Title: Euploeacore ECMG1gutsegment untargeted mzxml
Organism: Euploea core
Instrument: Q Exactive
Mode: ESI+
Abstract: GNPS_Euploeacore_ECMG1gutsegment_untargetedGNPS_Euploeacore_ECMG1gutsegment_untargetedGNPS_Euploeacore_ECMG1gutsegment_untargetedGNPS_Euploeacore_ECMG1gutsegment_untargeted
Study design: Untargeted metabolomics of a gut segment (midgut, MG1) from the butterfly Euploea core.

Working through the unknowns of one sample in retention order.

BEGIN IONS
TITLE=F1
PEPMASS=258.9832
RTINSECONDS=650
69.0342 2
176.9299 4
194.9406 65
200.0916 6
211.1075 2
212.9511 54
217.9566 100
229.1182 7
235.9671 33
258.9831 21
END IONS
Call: Likely inorganic or metal-containing ion.

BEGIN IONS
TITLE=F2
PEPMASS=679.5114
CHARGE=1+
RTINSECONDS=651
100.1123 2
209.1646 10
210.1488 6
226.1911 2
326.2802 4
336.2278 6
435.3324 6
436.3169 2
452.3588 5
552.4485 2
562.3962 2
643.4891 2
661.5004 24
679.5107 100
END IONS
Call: [M+H]+ of C36H66N6O6; a weak lead is O=C1CCCCC(=O)NCCCCCCNC(=O)CCCCC(=O)NCCCCCCNC(=O)CCCCC(=O)NCCCCCCN1 or something close to it.
Candidates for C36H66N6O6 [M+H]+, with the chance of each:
O=C1CCCCC(=O)NCCCCCCNC(=O)CCCCC(=O)NCCCCCCNC(=O)CCCCC(=O)NCCCCCCN1, p=0.37
not listed, p=0.63

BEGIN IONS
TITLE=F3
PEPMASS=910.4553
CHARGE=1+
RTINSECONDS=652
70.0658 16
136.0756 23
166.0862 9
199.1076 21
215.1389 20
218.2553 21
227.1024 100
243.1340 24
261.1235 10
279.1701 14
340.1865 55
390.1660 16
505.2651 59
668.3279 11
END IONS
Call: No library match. Formula: undetermined. Low-mass fragments fit 70.0658 C4H8N+.

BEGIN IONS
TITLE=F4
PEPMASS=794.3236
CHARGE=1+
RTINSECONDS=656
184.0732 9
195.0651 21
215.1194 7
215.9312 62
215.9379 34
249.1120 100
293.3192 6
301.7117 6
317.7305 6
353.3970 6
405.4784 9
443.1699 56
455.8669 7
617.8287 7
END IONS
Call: Tentative composition C38H52NO17+.

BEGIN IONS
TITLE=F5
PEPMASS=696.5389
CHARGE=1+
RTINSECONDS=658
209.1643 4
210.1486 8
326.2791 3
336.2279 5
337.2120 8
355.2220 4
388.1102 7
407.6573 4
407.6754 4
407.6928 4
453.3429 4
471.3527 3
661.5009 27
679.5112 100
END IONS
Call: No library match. Formula candidates: C35H74N3O10+, score 0.09. Losses from the precursor: NH3 to 679.5112, H2O + NH3 to 661.5009.

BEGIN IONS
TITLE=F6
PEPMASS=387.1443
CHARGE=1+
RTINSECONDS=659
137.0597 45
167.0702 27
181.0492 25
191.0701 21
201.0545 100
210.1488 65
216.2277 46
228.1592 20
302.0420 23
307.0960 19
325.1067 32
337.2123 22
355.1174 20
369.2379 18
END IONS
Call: Tentative composition C21H23O7+.

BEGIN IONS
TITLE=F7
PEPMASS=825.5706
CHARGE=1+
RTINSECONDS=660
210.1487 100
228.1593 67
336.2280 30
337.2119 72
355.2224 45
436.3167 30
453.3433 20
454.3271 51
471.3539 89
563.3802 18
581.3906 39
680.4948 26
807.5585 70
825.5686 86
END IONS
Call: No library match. Formula: undetermined. Losses from the precursor: H2O to 807.5585.

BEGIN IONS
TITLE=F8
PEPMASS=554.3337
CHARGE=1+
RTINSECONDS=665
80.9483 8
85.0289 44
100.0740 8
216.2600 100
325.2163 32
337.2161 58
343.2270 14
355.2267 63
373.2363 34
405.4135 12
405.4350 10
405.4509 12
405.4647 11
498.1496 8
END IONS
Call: Likely formula C29H44O9 ([M+NH4]+, ion C29H48NO9+). Much of the strong signal is not assigned to this ion.

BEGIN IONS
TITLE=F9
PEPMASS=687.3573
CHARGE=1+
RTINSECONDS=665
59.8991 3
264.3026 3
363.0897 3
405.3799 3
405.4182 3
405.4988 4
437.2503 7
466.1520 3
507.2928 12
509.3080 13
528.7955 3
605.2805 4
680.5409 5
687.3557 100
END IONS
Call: Tentative composition C32H56NaO14+.

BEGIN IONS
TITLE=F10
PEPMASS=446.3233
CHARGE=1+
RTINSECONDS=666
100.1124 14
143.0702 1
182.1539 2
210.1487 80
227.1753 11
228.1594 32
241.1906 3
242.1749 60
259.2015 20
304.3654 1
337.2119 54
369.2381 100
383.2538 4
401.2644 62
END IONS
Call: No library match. Formula candidates: C22H44N3O6+, score 0.28. Losses from the precursor: C2H7N to 401.2644. Low-mass fragments fit 100.1124 C6H14N+.

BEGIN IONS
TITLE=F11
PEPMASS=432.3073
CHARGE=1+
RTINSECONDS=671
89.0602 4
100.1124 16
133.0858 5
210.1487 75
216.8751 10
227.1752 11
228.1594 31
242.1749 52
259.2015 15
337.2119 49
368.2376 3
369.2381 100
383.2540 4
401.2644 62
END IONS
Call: Tentative composition C21H42N3O6+.

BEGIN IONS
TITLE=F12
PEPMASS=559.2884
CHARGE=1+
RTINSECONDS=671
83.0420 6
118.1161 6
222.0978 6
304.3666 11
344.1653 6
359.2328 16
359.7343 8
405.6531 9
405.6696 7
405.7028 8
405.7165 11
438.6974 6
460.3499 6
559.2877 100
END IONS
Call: Tentative composition C29H44NaO9+. This ion alone may not settle the call.

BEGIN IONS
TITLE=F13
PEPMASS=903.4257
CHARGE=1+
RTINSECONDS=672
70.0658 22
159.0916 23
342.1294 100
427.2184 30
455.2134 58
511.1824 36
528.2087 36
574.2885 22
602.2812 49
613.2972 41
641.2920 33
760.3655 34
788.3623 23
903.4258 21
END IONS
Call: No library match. Formula: undetermined. Low-mass fragments fit 159.0916 C10H11N2+, 70.0658 C4H8N+.

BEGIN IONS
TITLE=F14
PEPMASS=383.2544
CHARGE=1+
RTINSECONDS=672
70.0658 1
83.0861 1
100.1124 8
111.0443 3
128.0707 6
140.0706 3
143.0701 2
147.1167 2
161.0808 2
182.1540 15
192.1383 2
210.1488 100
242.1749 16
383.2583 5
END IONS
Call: Tentative composition C20H35N2O5+.

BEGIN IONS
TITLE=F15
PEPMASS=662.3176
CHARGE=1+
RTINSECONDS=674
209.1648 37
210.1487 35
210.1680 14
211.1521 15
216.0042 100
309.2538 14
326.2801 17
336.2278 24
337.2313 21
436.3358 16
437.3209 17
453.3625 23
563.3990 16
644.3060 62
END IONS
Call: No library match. Formula: undetermined. Losses from the precursor: H2O to 644.3060.

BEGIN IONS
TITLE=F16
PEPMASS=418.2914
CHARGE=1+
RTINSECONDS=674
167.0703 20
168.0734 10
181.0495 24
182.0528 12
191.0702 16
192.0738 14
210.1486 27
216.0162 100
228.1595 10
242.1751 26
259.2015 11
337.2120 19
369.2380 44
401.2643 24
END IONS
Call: Tentative composition C20H40N3O6+.

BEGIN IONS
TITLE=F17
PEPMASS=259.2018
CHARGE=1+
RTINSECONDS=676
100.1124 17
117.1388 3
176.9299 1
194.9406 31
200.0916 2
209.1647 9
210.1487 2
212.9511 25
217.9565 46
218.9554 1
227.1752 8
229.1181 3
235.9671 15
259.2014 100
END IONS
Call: Tentative composition C13H27N2O3+. The call may need more than this one scan. Much of the strong signal is not assigned to this ion.

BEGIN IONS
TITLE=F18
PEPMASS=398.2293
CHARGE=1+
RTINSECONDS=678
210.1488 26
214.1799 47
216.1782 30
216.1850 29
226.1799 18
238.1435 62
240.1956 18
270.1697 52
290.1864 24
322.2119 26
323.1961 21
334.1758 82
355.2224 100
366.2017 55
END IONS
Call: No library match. Formula candidates: C19H32N3O6+, score 0.39. Losses from the precursor: HNCO to 355.2224, C2H5NO2 to 323.1961.

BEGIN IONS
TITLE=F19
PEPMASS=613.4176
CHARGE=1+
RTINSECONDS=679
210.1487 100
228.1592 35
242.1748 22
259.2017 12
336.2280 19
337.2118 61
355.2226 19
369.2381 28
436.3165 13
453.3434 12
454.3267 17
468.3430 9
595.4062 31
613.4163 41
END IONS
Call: Likely formula C31H56N4O8 ([M+H]+, ion C31H57N4O8+). Class: Fatty Acyls.

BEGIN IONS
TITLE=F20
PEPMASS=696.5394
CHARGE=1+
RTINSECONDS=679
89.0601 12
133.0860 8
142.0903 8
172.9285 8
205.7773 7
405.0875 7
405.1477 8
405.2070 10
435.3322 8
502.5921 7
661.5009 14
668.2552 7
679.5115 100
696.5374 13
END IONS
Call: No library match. Formula: undetermined. Losses from the precursor: NH3 to 679.5115, H2O + NH3 to 661.5009. Low-mass fragments fit 89.0601 C4H9O2+.

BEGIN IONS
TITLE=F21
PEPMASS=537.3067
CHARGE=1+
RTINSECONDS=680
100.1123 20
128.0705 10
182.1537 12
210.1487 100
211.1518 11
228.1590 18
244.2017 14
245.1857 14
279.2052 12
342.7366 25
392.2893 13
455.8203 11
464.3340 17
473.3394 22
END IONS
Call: Tentative composition C29H45O9+. A better scan would help confirm this. Much of the strong signal is not assigned to this ion.

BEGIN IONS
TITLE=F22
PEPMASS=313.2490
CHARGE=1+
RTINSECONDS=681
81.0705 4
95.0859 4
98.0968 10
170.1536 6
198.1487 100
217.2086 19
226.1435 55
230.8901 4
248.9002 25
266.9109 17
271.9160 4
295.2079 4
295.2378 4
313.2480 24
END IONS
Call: Likely formula C17H32N2O3 ([M+H]+, ion C17H33N2O3+).
Candidates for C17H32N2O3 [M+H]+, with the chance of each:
CCCCCNC(=O)CCCCC(=O)NCCCCCC=O (in silico), p=0.11
not listed, p=0.89

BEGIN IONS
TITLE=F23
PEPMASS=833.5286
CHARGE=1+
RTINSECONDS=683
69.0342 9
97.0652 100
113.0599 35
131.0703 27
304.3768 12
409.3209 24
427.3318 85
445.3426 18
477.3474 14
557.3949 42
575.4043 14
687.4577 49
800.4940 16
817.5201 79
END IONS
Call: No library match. Formula: undetermined. Low-mass fragments fit 113.0599 C6H9O2+, 97.0652 C6H9O+, 69.0342 C4H5O+.

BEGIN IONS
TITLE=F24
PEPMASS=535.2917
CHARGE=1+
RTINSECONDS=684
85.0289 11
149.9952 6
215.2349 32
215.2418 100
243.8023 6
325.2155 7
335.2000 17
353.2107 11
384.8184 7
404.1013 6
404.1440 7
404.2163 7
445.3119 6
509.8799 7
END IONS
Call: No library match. Formula: undetermined. Low-mass fragments fit 85.0289 C4H5O2+.

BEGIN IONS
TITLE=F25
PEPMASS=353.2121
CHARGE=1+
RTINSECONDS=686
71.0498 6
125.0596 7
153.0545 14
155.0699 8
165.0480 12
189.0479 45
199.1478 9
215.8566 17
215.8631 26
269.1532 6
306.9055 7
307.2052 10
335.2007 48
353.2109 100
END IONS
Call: Tentative composition C23H29O3+.
Candidates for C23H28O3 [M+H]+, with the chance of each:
CC12CCC(=O)C=C1C=CC1C2CCC2(C)C1C1CC1C21CCC(=O)O1, p=0.16
CC12CCC3C(CCC4CC(=O)CCC43C)C1=CC=C2C1=CC(=O)OC1, p=0.05
not listed, p=0.79

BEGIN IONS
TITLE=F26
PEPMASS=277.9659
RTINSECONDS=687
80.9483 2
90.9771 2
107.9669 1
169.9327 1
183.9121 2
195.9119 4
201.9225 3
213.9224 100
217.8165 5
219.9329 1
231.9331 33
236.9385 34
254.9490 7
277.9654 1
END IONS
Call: Likely inorganic or metal-containing ion.

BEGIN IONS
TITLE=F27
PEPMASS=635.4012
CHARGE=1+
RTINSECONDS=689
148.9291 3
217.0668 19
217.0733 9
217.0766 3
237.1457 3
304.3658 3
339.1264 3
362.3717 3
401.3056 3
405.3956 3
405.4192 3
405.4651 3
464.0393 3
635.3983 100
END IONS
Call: Likely formula C31H56N4O8 ([M+Na]+, ion C31H56N4NaO8+). This ion alone may not settle the call.

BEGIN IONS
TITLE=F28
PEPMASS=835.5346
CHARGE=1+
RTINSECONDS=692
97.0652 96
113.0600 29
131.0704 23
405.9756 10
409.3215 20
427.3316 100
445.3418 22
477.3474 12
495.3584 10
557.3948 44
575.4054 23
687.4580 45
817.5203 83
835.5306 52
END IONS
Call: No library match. Formula: undetermined. Low-mass fragments fit 131.0704 C6H11O3+, 113.0600 C6H9O2+, 97.0652 C6H9O+.

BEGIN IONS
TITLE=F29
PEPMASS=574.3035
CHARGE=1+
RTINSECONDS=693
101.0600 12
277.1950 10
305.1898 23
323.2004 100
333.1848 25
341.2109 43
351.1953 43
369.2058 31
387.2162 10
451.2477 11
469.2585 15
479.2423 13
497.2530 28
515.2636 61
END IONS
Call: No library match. Formula candidates: C31H44NO9+, score 0.23. Low-mass fragments fit 101.0600 C5H9O2+.
